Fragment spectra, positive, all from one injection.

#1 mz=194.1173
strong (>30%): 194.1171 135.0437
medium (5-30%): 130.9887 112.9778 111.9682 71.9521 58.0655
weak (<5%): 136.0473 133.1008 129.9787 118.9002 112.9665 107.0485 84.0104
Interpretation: Ion C11H16NO2+, likely [M]+ of C11H16NO2; structure open. Retention time: 212 s.
Fragment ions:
- 194.1171 precursor
- 135.0437 C8H7O2+
- 58.0655 C3H8N+
Structure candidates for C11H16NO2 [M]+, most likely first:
- (4-carboxyphenyl)methyl-trimethylazanium, C[N+](C)(C)Cc1ccc(C(=O)O)cc1: 0.48
- (3-carboxyphenyl)methyl-trimethylazanium, C[N+](C)(C)Cc1cccc(C(=O)O)c1: 0.03
- none of these: 0.49

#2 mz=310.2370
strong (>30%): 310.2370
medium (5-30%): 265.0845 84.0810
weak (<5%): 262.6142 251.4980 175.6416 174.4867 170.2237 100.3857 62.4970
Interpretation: Ion formula probably C18H32NO3+. A better scan would help confirm this. Retention time: 171 s.

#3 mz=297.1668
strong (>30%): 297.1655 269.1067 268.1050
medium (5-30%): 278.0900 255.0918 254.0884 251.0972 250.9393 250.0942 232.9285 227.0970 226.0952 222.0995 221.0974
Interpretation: Likely inorganic or metal-containing ion. A better scan would help confirm this. Retention time: 204 s.

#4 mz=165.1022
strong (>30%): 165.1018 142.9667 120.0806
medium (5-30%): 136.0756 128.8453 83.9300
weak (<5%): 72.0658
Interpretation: Ion formula probably C9H13N2O+. Retention time: 173 s.

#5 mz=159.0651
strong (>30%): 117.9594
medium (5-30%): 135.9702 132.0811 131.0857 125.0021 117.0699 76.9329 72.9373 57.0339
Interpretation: Ion formula probably C7H11O4+. A better scan would help confirm this. Retention time: 181 s.

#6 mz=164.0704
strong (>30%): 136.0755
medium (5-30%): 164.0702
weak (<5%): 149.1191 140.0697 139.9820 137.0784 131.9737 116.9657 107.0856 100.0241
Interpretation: The ion is C9H10NO2+. A better scan would help confirm this. Retention time: 208 s.
Fragment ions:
- 164.0702 precursor
- 136.0755 C8H10NO+
Structure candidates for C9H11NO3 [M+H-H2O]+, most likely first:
- Tyrosine, NC(Cc1ccc(O)cc1)C(=O)O: 0.27
- none of these: 0.73

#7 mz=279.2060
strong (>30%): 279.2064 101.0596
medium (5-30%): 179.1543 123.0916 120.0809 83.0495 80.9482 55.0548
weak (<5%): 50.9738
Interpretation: Ion formula probably C16H27N2O2+. Retention time: 200 s.
Fragment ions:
- 279.2064 precursor
- 179.1543 C11H19N2+
- 123.0916 C7H11N2+
- 120.0809 C8H10N+
- 101.0596 C5H9O2+
- 83.0495 C5H7O+
- 55.0548 C4H7+

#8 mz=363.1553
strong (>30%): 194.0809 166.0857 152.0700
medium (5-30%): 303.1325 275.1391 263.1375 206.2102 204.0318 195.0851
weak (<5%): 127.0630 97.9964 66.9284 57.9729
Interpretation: Ion formula probably C18H23N2O6+. Retention time: 174 s.
Fragment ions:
- 303.1325 C16H19N2O4+
- 275.1391 C15H19N2O3+
- 194.0809 C10H12NO3+
- 166.0857 C9H12NO2+
- 152.0700 C8H10NO2+

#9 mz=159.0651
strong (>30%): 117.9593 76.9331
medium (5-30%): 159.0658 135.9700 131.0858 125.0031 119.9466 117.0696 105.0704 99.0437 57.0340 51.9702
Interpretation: Ion formula probably C7H11O4+. A better scan would help confirm this. Retention time: 213 s.

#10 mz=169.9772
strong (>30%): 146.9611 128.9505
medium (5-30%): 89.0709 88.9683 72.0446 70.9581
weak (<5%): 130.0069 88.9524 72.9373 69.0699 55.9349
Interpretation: Likely inorganic or metal-containing ion. Retention time: 188 s.

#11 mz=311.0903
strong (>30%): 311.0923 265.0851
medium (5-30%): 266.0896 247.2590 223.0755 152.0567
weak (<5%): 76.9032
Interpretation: The ion is C18H15O5+. A better scan would help confirm this. Retention time: 171 s.
Fragment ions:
- 311.0923 precursor
- 265.0851 C17H13O3+
- 223.0755 C15H11O2+

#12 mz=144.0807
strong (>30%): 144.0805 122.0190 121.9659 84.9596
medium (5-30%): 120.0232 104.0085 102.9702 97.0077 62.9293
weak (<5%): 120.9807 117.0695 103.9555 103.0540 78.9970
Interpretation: The ion is C10H10N+. This ion alone may not settle the call. Much of the strong signal is not assigned to this ion. Retention time: 191 s.

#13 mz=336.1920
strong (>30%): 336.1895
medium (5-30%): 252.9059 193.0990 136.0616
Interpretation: Ion formula probably C17H26N3O4+. A better scan would help confirm this. Retention time: 174 s.

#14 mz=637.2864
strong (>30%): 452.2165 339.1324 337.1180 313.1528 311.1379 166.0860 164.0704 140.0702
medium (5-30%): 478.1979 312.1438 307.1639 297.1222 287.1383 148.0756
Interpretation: Ion formula probably C33H41N4O9+. A better scan would help confirm this. Retention time: 189 s.
Fragment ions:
- 452.2165 C25H30N3O5+
- 339.1324 C19H19N2O4+
- 337.1180 C19H17N2O4+
- 313.1528 C15H23NO6+•
- 311.1379 C18H19N2O3+
- 307.1639 C16H23N2O4+
- 297.1222 C17H17N2O3+
- 287.1383 C16H19N2O3+
- 166.0860 C9H12NO2+
- 164.0704 C9H10NO2+
- 148.0756 C9H10NO+
- 140.0702 C7H10NO2+

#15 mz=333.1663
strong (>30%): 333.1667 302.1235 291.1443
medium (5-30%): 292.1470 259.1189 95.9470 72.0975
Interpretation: Neutral losses: CH5N to 302.1235. Retention time: 172 s.

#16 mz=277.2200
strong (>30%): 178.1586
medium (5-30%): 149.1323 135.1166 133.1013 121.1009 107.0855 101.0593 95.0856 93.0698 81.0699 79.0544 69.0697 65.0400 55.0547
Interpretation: Low-mass fragments fit 69.0697 C5H9+, 55.0547 C4H7+. Retention time: 210 s.

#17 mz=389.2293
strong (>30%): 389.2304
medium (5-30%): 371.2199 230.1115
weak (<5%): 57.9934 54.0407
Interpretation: Ion C21H34NaO5+, likely [M+Na]+ of C21H34O5; structure open. Retention time: 198 s.
Fragment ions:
- 389.2304 precursor
- 371.2199 C21H32NaO4+
Structure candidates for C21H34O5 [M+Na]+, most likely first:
- Arbaprostil, CCCCCC(C)(O)C=CC1C(O)CC(=O)C1CC=CCCCC(=O)O: 0.48
- none of these: 0.52

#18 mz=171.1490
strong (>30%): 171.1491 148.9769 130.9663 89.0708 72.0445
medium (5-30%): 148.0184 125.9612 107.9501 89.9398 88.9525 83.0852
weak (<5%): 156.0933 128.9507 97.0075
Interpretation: Ion formula probably C9H19N2O+. Much of the strong signal is not assigned to this ion. Retention time: 217 s.

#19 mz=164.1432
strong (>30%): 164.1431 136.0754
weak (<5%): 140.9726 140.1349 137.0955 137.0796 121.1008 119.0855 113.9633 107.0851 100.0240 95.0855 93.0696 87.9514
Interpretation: The ion is C11H18N+. Retention time: 201 s.

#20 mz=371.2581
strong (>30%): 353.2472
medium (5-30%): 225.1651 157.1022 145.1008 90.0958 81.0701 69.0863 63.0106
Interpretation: Ion formula probably C24H35O3+. Retention time: 214 s.
Fragment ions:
- 353.2472 C24H33O2+
- 145.1008 C11H13+
- 81.0701 C6H9+

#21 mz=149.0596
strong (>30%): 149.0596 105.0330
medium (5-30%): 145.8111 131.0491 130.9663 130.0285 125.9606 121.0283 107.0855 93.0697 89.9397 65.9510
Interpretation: Tentatively Cinnamic acid, O=C(O)C=Cc1ccccc1 (C9H8O2, [M+H]+). Retention time: 207 s.
Fragment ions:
- 149.0596 precursor
- 131.0491 C9H7O+
- 121.0283 C7H5O2+
- 105.0330 C7H5O+
- 93.0697 C7H9+
Structure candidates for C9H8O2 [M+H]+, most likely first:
- Cinnamic acid, O=C(O)C=Cc1ccccc1: 0.56
- Vinyl benzoate, C=COC(=O)c1ccccc1: 0.06
- none of these: 0.38

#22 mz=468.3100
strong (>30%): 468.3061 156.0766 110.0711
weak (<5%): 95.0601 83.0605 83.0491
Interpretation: Low-mass fragments fit 156.0766 C6H10N3O2+, 110.0711 C5H8N3+. Commonly read as 110.0711 (histidine immonium), though other structures fit. Retention time: 218 s.

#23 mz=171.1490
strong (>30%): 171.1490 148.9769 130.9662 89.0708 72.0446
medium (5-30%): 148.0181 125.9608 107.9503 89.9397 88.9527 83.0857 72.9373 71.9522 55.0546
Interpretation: Ion formula probably C9H19N2O+. Much of the strong signal is not assigned to this ion. Retention time: 192 s.

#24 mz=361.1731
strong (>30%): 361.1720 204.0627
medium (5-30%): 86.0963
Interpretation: Ion formula probably C17H26N2NaO5+. Retention time: 205 s.
Fragment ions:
- 361.1720 precursor
- 204.0627 C9H11NNaO3+
- 86.0963 C5H12N+

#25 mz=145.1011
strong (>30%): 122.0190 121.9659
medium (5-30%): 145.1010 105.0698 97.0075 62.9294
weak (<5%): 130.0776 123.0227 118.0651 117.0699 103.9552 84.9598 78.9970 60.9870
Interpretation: Ion formula probably C11H13+. Possibly formed in the source. Much of the strong signal is not assigned to this ion. Retention time: 180 s.

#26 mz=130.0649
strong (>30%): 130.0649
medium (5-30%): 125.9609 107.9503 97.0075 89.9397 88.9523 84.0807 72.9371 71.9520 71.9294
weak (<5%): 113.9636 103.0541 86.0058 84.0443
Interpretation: Ion formula probably C9H8N+. The call may need more than this one scan. Retention time: 193 s.

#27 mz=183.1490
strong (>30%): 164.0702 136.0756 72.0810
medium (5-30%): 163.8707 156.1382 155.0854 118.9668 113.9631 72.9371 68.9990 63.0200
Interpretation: The ion is C10H19N2O+. Retention time: 201 s.

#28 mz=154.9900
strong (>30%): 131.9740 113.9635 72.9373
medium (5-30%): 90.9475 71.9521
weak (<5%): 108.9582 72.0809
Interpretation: Likely inorganic or metal-containing ion. Retention time: 200 s.

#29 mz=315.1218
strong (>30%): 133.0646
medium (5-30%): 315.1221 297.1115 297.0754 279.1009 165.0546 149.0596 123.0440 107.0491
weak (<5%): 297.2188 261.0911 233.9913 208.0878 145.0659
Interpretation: [M+H]+ of C18H18O5; a weak lead is 6-Hydroxyenterolactone, O=C1OCC(Cc2cccc(O)c2)C1Cc1cc(O)ccc1O or something close to it. Retention time: 216 s.
Fragment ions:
- 315.1221 precursor
- 297.1115 C18H17O4+
- 279.1009 C18H15O3+
- 165.0546 C9H9O3+
- 149.0596 C9H9O2+
- 133.0646 C9H9O+
- 123.0440 C7H7O2+
- 107.0491 C7H7O+
Structure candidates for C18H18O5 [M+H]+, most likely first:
- 5-Hydroxyenterolactone, O=C1OCC(Cc2cccc(O)c2)C1Cc1cc(O)cc(O)c1: 0.26
- 4'-Hydroxyenterolactone, O=C1OCC(Cc2ccc(O)c(O)c2)C1Cc1cccc(O)c1: 0.10
- 4-Hydroxyenterolactone, O=C1OCC(Cc2cccc(O)c2)C1Cc1ccc(O)c(O)c1: 0.08
- 6'-Hydroxyenterolactone, O=C1OCC(Cc2cc(O)ccc2O)C1Cc1cccc(O)c1: 0.04
- 6-Hydroxyenterolactone, O=C1OCC(Cc2cccc(O)c2)C1Cc1cc(O)ccc1O: 0.04
- none of these: 0.48

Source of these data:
Sample origin: Rattus
Instrument: Q Exactive
Preparation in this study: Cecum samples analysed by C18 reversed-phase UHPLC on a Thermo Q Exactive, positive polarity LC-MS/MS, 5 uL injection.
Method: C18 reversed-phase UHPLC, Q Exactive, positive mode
Material: cecum
Dataset: SEED - Rat Cecum
